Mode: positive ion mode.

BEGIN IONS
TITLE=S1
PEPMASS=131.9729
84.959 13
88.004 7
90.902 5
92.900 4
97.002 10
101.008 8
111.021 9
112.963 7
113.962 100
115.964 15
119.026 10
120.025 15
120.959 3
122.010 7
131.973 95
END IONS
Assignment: Reads as iron adduct ion (FeC2H6NO2+). This scan alone may not settle the call. Eluted at 885 s.

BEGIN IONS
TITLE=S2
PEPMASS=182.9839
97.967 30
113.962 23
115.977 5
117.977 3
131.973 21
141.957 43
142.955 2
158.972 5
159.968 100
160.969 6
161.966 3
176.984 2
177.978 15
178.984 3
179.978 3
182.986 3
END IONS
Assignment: Reads as inorganic or metal-containing ion. Eluted at 885 s.

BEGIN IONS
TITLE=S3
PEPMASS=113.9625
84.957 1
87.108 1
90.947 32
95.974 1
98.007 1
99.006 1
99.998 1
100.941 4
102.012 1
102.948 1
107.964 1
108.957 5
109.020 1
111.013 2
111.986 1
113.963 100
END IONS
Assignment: Reads as inorganic or metal-containing ion. This scan alone may not settle the call. Eluted at 885 s.

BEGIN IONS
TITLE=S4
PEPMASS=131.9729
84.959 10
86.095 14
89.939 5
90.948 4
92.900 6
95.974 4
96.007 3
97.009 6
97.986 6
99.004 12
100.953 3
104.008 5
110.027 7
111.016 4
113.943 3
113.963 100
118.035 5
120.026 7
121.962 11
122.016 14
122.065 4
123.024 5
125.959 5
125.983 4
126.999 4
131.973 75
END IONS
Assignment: Reads as iron adduct ion (FeC2H6NO2+). This scan alone may not settle the call. Eluted at 885 s.

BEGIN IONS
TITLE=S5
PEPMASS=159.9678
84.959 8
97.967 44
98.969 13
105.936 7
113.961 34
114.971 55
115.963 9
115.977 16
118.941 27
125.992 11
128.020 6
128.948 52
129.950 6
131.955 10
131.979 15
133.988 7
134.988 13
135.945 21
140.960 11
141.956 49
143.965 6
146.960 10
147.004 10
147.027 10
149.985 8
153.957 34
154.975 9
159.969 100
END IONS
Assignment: Reads as inorganic or metal-containing ion. Eluted at 886 s.

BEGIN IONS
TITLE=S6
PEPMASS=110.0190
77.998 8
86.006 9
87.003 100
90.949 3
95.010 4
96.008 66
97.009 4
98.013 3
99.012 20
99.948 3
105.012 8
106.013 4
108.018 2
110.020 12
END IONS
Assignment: Reads as magnesium adduct ion (MgC2H7O2Na+). Eluted at 886 s.

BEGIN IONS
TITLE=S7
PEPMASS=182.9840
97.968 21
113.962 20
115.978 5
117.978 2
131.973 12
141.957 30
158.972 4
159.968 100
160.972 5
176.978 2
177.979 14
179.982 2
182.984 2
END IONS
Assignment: Reads as inorganic or metal-containing ion. Eluted at 886 s.

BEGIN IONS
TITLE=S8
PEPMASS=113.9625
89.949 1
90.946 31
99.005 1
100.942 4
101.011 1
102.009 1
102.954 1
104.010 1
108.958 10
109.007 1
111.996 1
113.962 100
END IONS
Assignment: Reads as inorganic or metal-containing ion. This scan alone may not settle the call. Eluted at 886 s.

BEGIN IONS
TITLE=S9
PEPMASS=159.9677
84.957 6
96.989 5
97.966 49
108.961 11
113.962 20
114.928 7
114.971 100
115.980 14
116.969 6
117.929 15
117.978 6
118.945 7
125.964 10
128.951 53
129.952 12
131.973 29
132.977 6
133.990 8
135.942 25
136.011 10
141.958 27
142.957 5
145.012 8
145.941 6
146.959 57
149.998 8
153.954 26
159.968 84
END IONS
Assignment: Reads as inorganic or metal-containing ion. Eluted at 887 s.

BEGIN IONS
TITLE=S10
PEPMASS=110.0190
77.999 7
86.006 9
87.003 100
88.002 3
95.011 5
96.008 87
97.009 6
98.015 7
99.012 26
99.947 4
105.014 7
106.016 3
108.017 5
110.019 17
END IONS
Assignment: Reads as magnesium adduct ion (MgC2H7O2Na+). Eluted at 887 s.

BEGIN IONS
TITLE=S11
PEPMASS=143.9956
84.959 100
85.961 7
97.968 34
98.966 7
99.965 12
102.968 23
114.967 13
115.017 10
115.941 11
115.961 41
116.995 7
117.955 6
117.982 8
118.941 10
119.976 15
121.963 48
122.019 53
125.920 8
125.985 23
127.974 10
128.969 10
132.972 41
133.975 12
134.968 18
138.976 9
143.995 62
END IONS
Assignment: Reads as inorganic or metal-containing ion. This scan alone may not settle the call. Eluted at 887 s.

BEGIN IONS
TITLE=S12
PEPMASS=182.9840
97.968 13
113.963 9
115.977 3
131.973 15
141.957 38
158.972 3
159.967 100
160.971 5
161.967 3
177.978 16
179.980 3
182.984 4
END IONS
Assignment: Reads as inorganic or metal-containing ion. Eluted at 887 s.

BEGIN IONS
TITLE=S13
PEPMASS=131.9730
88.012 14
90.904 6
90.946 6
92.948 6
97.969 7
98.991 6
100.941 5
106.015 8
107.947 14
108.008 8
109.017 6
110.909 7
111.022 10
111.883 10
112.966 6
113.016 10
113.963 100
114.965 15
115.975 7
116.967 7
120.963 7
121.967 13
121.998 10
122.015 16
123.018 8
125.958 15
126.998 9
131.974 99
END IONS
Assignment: Reads as iron adduct ion (FeC2H6NO2+). This scan alone may not settle the call. Eluted at 888 s.

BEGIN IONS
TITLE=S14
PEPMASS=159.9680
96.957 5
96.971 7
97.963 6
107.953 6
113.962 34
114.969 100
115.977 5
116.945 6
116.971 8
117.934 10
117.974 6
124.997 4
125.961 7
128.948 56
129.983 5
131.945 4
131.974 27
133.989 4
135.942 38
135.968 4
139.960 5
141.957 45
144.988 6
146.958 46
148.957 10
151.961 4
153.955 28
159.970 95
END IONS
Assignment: Reads as inorganic or metal-containing ion. Eluted at 888 s.

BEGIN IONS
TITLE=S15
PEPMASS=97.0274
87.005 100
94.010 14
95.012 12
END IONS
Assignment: Likely formula C5H4O2 ([M+H]+, ion C5H5O2+). Eluted at 888 s.

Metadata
Sample origin: Citrus sinensis
MS platform: maXis 4G
Preparation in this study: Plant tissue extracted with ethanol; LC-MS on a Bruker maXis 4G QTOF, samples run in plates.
Material: Leaf
Genotype: rootstock: Cleopatra Mandarin
Strain: Temple
Hlb disease rating: 3
Data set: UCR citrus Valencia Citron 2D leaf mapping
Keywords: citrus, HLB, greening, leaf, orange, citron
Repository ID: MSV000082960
